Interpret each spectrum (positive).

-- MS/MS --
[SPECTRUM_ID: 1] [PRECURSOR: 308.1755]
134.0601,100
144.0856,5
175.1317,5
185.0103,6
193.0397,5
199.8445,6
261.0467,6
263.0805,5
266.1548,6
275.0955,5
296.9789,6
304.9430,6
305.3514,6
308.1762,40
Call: Ion C19H22N3O+, likely [M+H]+ of C19H21N3O; structure open. RT 5.3 min.
Chance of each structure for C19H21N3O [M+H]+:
Evodiamide, CNc1ccccc1C(=O)N(C)CCc1c[nH]c2ccccc12 (0.14)
other (0.86)
Fragment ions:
134.0601 C8H8NO+
266.1548 C18H20NO+
308.1762 C19H22N3O+ (precursor)

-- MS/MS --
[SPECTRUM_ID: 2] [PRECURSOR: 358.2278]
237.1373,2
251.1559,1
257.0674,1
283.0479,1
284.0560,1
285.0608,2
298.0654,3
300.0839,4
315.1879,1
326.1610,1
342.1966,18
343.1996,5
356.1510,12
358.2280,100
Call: Tentative composition C24H28N3+. A better scan would help confirm this. RT 5.7 min.

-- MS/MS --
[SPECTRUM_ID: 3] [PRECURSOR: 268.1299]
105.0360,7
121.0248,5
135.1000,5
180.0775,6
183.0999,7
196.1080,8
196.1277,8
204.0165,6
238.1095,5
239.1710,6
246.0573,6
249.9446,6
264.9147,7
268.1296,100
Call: Tentative composition C15H19NNaO2+. This ion alone may not settle the call. RT 5.8 min.

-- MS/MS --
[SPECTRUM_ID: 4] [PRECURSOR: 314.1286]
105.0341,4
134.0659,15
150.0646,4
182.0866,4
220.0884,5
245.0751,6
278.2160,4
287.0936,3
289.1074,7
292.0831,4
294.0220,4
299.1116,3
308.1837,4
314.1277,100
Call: Precursor loses C5H8O4 to 182.0866, C6H12O6 to 134.0659. Formula: undetermined. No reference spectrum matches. RT 7.4 min.

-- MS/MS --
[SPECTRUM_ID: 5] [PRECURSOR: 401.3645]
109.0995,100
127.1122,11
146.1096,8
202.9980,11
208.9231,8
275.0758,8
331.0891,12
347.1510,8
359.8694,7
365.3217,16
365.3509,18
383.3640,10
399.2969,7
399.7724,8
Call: Tentative composition C24H49O4+. A better scan would help confirm this. Much of the strong signal is not assigned to this ion. RT 10.5 min.

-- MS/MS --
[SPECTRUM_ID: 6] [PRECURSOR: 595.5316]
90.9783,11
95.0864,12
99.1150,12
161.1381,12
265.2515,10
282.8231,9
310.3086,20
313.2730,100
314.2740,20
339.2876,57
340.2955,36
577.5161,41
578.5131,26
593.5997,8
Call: Ion C37H71O5+, likely [M+H]+ of C37H70O5; structure open. Class: Glycerolipids. RT 13.2 min.
Fragment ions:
265.2515 C18H33O+
313.2730 C19H37O3+
339.2876 C21H39O3+
577.5161 C37H69O4+

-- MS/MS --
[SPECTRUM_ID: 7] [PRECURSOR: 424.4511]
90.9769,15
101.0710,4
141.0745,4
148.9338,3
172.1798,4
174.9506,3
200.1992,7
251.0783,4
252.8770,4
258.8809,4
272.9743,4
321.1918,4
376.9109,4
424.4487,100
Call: Low-mass fragments fit 172.1798 C9H22N3+, 101.0710 C4H9N2O+. Formula: undetermined. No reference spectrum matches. RT 13.8 min.

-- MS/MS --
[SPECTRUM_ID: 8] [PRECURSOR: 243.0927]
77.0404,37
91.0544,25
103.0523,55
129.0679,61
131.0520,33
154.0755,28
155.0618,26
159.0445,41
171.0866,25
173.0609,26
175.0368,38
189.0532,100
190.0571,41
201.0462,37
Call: Precursor loses C3H6 to 201.0462. Low-mass fragments fit 91.0544 C7H7+. Formula: undetermined. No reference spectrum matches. RT 15.0 min.

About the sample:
Sample origin: Citrus sinensis
MS platform: maXis 4G
Study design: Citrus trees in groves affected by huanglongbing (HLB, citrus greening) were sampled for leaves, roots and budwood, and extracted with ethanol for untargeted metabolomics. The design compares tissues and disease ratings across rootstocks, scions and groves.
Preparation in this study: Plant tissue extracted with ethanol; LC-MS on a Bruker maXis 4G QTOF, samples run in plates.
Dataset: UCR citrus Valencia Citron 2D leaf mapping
